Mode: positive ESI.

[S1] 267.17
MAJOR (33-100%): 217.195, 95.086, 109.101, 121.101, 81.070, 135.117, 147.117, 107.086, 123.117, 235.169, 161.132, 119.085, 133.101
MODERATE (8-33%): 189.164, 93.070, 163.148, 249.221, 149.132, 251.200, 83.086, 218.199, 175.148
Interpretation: Fragments with one fitting formula: 163.148 C12H19+, 161.132 C12H17+, 147.117 C11H15+, 135.117 C10H15+, 133.101 C10H13+, 123.117 C9H15+, 121.101 C9H13+, 119.085 C9H11+, 109.101 C8H13+, 107.086 C8H11+, 95.086 C7H11+, 93.070 C7H9+, 83.086 C6H11+, 81.070 C6H9+. Eluted at 592 s.

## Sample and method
Source given for the study: environmental samples
Instrument: Q Exactive
Preparation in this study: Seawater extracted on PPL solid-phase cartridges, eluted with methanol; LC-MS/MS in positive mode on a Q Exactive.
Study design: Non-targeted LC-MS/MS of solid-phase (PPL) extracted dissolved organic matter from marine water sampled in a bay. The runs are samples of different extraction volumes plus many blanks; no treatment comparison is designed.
Extract: PPL solid-phase extraction
Material: seawater dissolved organic matter
Method: positive mode
Data set: Marine DOM Hawaii K-Bay Survey
Repository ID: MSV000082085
